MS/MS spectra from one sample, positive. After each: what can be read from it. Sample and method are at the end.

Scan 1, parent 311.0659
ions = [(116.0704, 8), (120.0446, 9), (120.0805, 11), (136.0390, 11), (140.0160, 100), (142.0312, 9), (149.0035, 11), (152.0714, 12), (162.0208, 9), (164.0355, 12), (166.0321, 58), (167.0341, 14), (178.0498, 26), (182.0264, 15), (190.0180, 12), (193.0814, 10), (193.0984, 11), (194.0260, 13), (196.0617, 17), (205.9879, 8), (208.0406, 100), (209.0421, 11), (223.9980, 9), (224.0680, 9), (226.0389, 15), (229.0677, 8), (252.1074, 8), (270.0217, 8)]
Low-mass fragments fit 116.0704 C5H10NO2+. It comes off at 92 s.

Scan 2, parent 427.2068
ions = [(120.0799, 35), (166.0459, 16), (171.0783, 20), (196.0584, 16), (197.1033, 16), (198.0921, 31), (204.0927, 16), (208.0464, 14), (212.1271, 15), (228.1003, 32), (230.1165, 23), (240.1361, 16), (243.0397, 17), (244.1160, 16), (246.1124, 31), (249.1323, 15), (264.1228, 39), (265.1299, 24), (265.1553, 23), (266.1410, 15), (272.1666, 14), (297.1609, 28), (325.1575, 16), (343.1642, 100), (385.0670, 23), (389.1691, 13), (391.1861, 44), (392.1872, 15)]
Tentative composition C20H31N2O8+. This scan alone may not settle the call. (p = 0.56). It comes off at 94 s.
Assigned peaks: m/z 120.0799 C8H10N+; m/z 197.1033 C10H15NO3+•; m/z 204.0927 C16H12+•; m/z 208.0464 C9H8N2O4+•; m/z 212.1271 C11H18NO3+; m/z 228.1003 C14H14NO2+ loss of C6H17NO6; m/z 230.1165 C14H16NO2+ loss of C6H15NO6; m/z 240.1361 C13H20O4+•; m/z 244.1160 C11H18NO5+ loss of C9H13NO3; m/z 246.1124 C14H16NO3+ loss of C6H15NO5; m/z 249.1323 C11H21O6+ loss of C9H10N2O2; m/z 264.1228 C14H18NO4+ loss of C6H13NO4; m/z 265.1299 C14H19NO4+•; m/z 265.1553 C14H21N2O3+ loss of C6H10O5; m/z 266.1410 C17H18N2O+•; m/z 343.1642 C19H23N2O4+ loss of CH8O4; m/z 391.1861 C20H27N2O6+ loss of 2 H2O

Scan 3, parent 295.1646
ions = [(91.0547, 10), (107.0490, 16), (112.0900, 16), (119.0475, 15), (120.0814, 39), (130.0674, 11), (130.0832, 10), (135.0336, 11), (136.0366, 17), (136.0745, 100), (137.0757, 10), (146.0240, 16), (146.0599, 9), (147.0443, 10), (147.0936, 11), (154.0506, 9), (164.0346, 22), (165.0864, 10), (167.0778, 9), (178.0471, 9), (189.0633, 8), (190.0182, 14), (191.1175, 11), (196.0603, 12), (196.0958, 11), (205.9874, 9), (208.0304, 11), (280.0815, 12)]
[M+H]+ of C15H22N2O4; a weak lead is H-Leu-Tyr-OH, CC(C)CC(N)C(=O)NC(Cc1ccc(O)cc1)C(=O)O or something close to it. Likely class: Carboxylic acids and derivatives. (p = 0.56). It comes off at 99 s.
Assigned peaks: m/z 91.0547 C7H7+; m/z 107.0490 C7H7O+ loss of C8H16N2O3; m/z 120.0814 C8H10N+ loss of C7H13NO4; m/z 136.0745 C8H10NO+ loss of C7H13NO3; m/z 146.0599 C9H8NO+ loss of C6H15NO3; m/z 147.0443 C9H7O2+ loss of C6H16N2O2; m/z 164.0346 C8H6NO3+ loss of C7H17NO; m/z 165.0864 C5H13N2O4+ loss of C10H10; m/z 191.1175 C11H15N2O+ loss of C4H8O3; m/z 196.0603 C9H10NO4+ loss of C6H13N; m/z 196.0958 C10H14NO3+ loss of C5H9NO

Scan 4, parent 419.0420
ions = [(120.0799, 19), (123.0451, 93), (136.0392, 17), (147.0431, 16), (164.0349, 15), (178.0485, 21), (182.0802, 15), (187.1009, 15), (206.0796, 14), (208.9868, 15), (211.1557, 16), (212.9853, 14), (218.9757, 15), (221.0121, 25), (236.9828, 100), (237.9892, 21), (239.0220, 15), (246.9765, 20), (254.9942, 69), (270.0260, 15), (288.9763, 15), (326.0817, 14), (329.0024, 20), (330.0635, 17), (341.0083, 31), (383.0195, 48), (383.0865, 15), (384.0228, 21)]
Losses from the precursor: 2 H2O to 383.0195. Low-mass fragments fit 120.0799 C8H10N+. Often a marker: 120.0799 (phenylalanine immonium); isomers are possible. It comes off at 101 s.

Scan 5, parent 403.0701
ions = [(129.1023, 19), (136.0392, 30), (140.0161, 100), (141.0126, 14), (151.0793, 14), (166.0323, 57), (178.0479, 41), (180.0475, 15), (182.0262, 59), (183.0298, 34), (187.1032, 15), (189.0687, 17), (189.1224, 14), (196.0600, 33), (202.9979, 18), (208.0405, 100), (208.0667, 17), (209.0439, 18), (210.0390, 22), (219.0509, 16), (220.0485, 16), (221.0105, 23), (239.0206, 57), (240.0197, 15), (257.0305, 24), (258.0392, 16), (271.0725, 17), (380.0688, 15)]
Low-mass fragments fit 129.1023 C6H13N2O+. Formula candidates: C17H15N4O6S+, score 0.30. It comes off at 103 s.

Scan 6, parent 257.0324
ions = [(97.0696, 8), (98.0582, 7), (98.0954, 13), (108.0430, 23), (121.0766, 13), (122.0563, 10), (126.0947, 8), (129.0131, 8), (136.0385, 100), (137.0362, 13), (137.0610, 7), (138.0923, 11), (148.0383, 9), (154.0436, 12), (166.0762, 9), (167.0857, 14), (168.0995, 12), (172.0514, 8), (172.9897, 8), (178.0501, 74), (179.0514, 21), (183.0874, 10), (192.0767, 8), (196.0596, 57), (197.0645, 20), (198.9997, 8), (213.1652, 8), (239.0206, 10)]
Formula candidates: C9H10N2O5P+, score 0.30; C10H10ClN2O4+, score 0.12. It comes off at 104 s.

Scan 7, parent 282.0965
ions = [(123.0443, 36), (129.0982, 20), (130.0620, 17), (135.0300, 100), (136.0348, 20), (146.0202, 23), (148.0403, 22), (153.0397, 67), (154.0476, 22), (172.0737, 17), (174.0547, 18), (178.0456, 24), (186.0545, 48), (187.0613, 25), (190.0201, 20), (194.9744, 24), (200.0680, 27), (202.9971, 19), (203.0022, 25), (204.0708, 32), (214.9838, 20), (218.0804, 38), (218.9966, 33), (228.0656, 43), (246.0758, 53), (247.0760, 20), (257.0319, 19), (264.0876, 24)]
Tentative composition C13H16NO6+. It comes off at 112 s.

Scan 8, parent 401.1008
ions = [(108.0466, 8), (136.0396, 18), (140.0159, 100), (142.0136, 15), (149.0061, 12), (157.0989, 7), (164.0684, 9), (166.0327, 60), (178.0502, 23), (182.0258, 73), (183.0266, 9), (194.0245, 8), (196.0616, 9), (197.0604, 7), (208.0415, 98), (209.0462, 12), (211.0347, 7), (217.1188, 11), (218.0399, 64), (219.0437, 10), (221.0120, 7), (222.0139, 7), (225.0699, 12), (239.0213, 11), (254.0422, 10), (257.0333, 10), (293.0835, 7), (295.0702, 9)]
Losses from the precursor: C6H8O6 to 225.0699. Low-mass fragments fit 142.0136 C5H4NO4+. Formula candidates: C16H21N2O8S+, score 0.37. It comes off at 117 s.

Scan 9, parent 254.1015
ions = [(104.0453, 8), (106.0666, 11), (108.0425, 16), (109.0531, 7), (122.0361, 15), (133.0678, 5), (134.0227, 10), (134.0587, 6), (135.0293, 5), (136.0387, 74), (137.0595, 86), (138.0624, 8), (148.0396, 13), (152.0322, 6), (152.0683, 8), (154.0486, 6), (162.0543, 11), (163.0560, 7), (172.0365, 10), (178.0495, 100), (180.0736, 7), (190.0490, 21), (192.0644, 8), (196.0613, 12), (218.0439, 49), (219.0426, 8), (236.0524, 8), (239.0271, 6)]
C12H16NO5+; most likely C12H15NO5 as [M+H]+. No structure assigned. (p = 0.81). It comes off at 117 s.
Assigned peaks: m/z 122.0361 C7H6O2+•; m/z 134.0227 C7H4NO2+ loss of C5H12O3; m/z 135.0293 C4H7O5+ loss of C8H9N; m/z 136.0387 C7H6NO2+ loss of C5H10O3; m/z 137.0595 C8H9O2+ loss of C4H7NO3; m/z 148.0396 C8H6NO2+ loss of C4H10O3; m/z 154.0486 C7H8NO3+ loss of C5H8O2; m/z 162.0543 C9H8NO2+ loss of C3H8O3; m/z 172.0365 C7H8O5+•; m/z 178.0495 C9H8NO3+ loss of C3H8O2; m/z 190.0490 C10H8NO3+ loss of C2H8O2; m/z 192.0644 C10H10NO3+ loss of C2H6O2

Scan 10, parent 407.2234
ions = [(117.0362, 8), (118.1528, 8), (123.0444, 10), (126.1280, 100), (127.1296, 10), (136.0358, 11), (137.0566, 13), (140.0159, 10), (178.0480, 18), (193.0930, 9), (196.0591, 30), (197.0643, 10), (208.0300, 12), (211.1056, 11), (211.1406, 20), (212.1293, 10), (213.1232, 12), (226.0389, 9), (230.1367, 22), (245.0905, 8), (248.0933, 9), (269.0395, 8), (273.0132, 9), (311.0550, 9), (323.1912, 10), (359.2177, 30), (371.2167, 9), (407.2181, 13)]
Low-mass fragments fit 126.1280 C8H16N+, 123.0444 C7H7O2+. It comes off at 118 s.

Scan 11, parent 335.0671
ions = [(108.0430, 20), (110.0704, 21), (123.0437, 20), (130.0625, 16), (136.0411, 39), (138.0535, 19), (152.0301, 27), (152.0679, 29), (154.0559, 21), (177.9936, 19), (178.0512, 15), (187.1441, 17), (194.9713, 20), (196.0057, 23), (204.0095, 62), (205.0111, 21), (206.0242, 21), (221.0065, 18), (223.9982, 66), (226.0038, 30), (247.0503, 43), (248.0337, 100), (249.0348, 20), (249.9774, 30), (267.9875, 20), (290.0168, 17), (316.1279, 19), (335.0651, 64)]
Tentative composition C13H16N2NaO5S+. (p = 0.58). It comes off at 120 s.
Assigned peaks: m/z 123.0437 C7H7O2+; m/z 130.0625 C7H9NNa+; m/z 152.0679 C6H11NNaO2+ loss of C7H5NO3S; m/z 154.0559 C7H10N2S+•; m/z 177.9936 C6H5NNaO2S+ loss of C7H11NO3; m/z 194.9713 C6H4NaO4S+ loss of C7H12N2O; m/z 196.0057 C8H6NO3S+ loss of C5H10NNaO2; m/z 204.0095 C8H7NNaO2S+ loss of C5H9NO3; m/z 206.0242 C8H9NNaO2S+ loss of C5H7NO3; m/z 223.9982 C7H7NNaO4S+ loss of C6H9NO; m/z 226.0038 C8H6N2O4S+•; m/z 247.0503 C10H12N2NaO2S+ loss of C3H4O3; m/z 248.0337 C10H11NNaO3S+ loss of C3H5NO2; m/z 249.9774 C8H5NNaO5S+ loss of C5H11N; m/z 335.0651 C13H16N2NaO5S+ (precursor)
Possible structures for C13H16N2O5S [M+Na]+ (probability): Acetaminophen mercapturate, CC(=O)Nc1ccc(O)c(SCC(NC(C)=O)C(=O)O)c1 0.48; none of these 0.52

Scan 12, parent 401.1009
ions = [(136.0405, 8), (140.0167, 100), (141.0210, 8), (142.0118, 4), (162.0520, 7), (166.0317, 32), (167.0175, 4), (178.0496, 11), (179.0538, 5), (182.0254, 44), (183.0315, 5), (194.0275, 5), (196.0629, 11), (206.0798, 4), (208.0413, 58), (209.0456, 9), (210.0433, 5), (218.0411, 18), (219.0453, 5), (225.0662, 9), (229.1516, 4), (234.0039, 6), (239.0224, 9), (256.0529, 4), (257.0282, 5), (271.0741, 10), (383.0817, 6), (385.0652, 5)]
C16H21N2O8S+; most likely C16H20N2O8S as [M+H]+. No structure assigned. Likely class: Carboxylic acids and derivatives. (p = 0.89). It comes off at 122 s.
Assigned peaks: m/z 140.0167 C6H6NOS+; m/z 166.0317 C8H8NOS+; m/z 167.0175 C4H7O7+; m/z 178.0496 C9H8NO3+; m/z 194.0275 C9H8NO2S+; m/z 196.0629 C6H14NO4S+; m/z 206.0798 C11H12NO3+ loss of C5H9NO5S; m/z 208.0413 C10H10NO2S+ loss of C6H11NO6; m/z 218.0411 C8H10O7+•; m/z 239.0224 C7H11O7S+ loss of C9H10N2O; m/z 257.0282 C10H9O8+ loss of C6H12N2S; m/z 271.0741 C11H15N2O4S+ loss of C5H6O4

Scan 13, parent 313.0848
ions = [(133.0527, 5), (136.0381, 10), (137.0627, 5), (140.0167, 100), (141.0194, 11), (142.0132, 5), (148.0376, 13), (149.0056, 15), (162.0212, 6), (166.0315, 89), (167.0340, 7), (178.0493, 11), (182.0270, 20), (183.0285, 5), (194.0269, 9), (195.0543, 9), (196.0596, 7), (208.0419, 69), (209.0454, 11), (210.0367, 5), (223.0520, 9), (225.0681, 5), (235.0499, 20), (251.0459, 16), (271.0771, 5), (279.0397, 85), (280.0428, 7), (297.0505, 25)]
Likely Acetaminophen mercapturate, CC(=O)Nc1ccc(O)c(SCC(NC(C)=O)C(=O)O)c1 (C13H16N2O5S, [M+H]+). Likely class: Carboxylic acids and derivatives. (p = 0.74). It comes off at 123 s.
Assigned peaks: m/z 136.0381 C7H6NO2+ loss of C6H11NO3S; m/z 137.0627 C5H13O2S+ loss of C8H4N2O3; m/z 140.0167 C6H6NOS+ loss of C7H11NO4; m/z 142.0132 C5H4NO4+ loss of C8H13NOS; m/z 149.0056 C8H5OS+ loss of C5H12N2O4; m/z 162.0212 C5H8NO3S+ from *SCC(NC(C)=O)C(=O)O; m/z 166.0315 C8H8NOS+ loss of C5H9NO4; m/z 178.0493 C9H8NO3+ loss of C4H9NO2S; m/z 182.0270 C8H8NO2S+ from *Sc1cc(NC(C)=O)ccc1O; m/z 194.0269 C9H8NO2S+ loss of C4H9NO3; m/z 195.0543 C12H7N2O+ loss of CH10O4S; m/z 196.0596 C9H10NO4+ loss of C4H7NOS; m/z 208.0419 C10H10NO2S+ loss of C3H7NO3; m/z 223.0520 C10H11N2O2S+ loss of C3H6O3; m/z 225.0681 C10H13N2O2S+ loss of C3H4O3
Possible structures for C13H16N2O5S [M+H]+ (probability): Acetaminophen mercapturate, CC(=O)Nc1ccc(O)c(SCC(NC(C)=O)C(=O)O)c1 0.74; none of these 0.26

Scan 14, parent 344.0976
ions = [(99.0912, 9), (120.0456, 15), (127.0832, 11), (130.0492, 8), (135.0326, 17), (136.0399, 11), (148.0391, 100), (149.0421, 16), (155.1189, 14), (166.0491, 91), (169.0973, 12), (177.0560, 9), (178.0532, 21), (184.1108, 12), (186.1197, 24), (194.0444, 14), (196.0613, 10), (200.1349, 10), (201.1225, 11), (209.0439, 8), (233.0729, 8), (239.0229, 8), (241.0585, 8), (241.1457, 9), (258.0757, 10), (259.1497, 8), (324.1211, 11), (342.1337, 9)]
Tentative composition C14H18NO9+. (p = 0.57). It comes off at 128 s.
Assigned peaks: m/z 130.0492 C5H8NO3+; m/z 136.0399 C7H6NO2+; m/z 148.0391 C8H6NO2+ loss of C6H12O7; m/z 166.0491 C8H8NO3+ loss of C6H10O6; m/z 194.0444 C9H8NO4+ loss of C5H10O5; m/z 209.0439 C10H9O5+ loss of C4H9NO4

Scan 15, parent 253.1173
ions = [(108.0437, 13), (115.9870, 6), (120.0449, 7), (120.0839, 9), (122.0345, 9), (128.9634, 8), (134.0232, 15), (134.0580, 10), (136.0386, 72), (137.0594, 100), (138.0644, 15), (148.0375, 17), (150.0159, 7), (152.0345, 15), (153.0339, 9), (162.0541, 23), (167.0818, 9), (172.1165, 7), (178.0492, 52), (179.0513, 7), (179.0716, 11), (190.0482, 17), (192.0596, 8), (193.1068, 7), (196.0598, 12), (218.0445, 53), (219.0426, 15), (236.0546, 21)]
C12H17N2O4+; most likely C12H16N2O4 as [M+H]+. No structure assigned. This scan alone may not settle the call. (p = 0.83). It comes off at 128 s.
Assigned peaks: m/z 108.0437 C6H6NO+ loss of C6H11NO3; m/z 120.0449 C7H6NO+ loss of C5H11NO3; m/z 134.0232 C7H4NO2+ loss of C5H13NO2; m/z 136.0386 C7H6NO2+ loss of C5H11NO2; m/z 137.0594 C8H9O2+ loss of C4H8N2O2; m/z 152.0345 C7H6NO3+ loss of C5H11NO; m/z 162.0541 C9H8NO2+ loss of C3H9NO2; m/z 167.0818 C8H11N2O2+ loss of C4H6O2; m/z 178.0492 C9H8NO3+ loss of C3H9NO; m/z 196.0598 C9H10NO4+ loss of C3H7N

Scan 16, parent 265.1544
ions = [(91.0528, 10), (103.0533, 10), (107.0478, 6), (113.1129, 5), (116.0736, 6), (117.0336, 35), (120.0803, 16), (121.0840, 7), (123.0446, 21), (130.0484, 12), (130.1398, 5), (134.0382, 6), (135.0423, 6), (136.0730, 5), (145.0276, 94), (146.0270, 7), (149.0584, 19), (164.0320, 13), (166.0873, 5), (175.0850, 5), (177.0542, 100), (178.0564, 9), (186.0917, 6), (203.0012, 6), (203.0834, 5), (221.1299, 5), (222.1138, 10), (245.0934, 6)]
Likely Feruloylputrescine, COc1cc(C=CC(=O)NCCCCN)ccc1O (C14H20N2O3, [M+H]+). Likely class: Cinnamic acids and derivatives. (p = 0.89). It comes off at 129 s.
Assigned peaks: m/z 103.0533 C8H7+ loss of C6H14N2O3; m/z 117.0336 C8H5O+ loss of C6H16N2O2; m/z 120.0803 C8H10N+ loss of C6H11NO3; m/z 123.0446 C7H7O2+ from *c1ccc(O)c(OC)c1; m/z 145.0276 C9H5O2+ loss of C5H16N2O; m/z 149.0584 C9H9O2+ from *C=Cc1ccc(O)c(OC)c1; m/z 177.0542 C10H9O3+ feruloyl acylium; m/z 186.0917 C12H12NO+ loss of C2H9NO2
Possible structures for C14H20N2O3 [M+H]+ (probability): Feruloylputrescine, COc1cc(C=CC(=O)NCCCCN)ccc1O 0.89; none of these 0.11

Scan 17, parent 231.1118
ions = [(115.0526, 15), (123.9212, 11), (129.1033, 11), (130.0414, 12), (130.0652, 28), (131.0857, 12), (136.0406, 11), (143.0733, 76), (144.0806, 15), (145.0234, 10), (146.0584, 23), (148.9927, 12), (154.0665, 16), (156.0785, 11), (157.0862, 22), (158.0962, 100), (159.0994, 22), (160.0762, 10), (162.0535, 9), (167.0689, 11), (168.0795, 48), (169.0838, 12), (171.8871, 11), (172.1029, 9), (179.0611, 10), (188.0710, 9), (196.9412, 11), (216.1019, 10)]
Likely Tetrahydroharman-3-carboxylic acid, CC1NC(C(=O)O)Cc2c1[nH]c1ccccc21 (C13H14N2O2, [M+H]+). Likely class: Harmala alkaloids. This scan alone may not settle the call. (p = 0.79). It comes off at 130 s.
Assigned peaks: m/z 130.0414 C9H6O+•; m/z 130.0652 C9H8N+ indolylmethyl (quinolinium); m/z 131.0857 C10H11+ loss of C3H4N2O2; m/z 143.0733 C10H9N+•; m/z 144.0806 C10H10N+ loss of C3H5NO2; m/z 158.0962 C11H12N+ loss of C2H3NO2; m/z 160.0762 C10H10NO+ loss of C3H5NO; m/z 168.0795 C12H10N+ loss of CH5NO2; m/z 188.0710 C11H10NO2+ loss of C2H5N
Possible structures for C13H14N2O2 [M+H]+ (probability): Tetrahydroharman-3-carboxylic acid, CC1NC(C(=O)O)Cc2c1[nH]c1ccccc21 0.79; none of these 0.21

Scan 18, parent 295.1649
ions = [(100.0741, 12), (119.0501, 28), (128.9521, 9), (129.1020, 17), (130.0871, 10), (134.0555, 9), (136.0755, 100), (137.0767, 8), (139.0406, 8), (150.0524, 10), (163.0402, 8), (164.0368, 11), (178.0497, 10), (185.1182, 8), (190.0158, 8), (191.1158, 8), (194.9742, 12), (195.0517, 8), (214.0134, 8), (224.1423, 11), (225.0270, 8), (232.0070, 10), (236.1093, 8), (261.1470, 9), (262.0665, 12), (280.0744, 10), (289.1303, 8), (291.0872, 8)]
C15H23N2O4+; most likely C15H22N2O4 as [M+H]+. No structure assigned. Likely class: Carboxylic acids and derivatives. (p = 0.79). It comes off at 131 s.
Assigned peaks: m/z 129.1020 C6H13N2O+ loss of C9H10O3; m/z 136.0755 C8H10NO+ loss of C7H13NO3; m/z 178.0497 C9H8NO3+ loss of C6H15NO
Possible structures for C15H22N2O4 [M+H]+ (probability): CCCCC(NC(=O)C(N)Cc1ccc(O)cc1)C(=O)O 0.07; H-Tyr-Leu-OH, CC(C)CC(NC(=O)C(N)Cc1ccc(O)cc1)C(=O)O 0.04; none of these 0.89

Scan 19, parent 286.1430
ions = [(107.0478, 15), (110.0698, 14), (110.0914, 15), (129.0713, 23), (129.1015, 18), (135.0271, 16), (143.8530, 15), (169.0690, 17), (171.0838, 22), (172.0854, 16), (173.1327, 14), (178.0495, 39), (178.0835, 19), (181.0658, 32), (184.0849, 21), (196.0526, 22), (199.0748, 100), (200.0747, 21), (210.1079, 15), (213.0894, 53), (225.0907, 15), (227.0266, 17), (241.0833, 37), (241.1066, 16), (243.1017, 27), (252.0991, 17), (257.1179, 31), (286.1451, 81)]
C17H20NO3+; most likely C17H19NO3 as [M+H]+. No structure assigned. It comes off at 134 s.

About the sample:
The study covers: Homo sapiens, Rattus norvegicus
Instrument: maXis
Preparation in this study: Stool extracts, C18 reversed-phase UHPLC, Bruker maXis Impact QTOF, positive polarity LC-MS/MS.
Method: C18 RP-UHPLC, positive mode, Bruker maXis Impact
Material: stool
Title: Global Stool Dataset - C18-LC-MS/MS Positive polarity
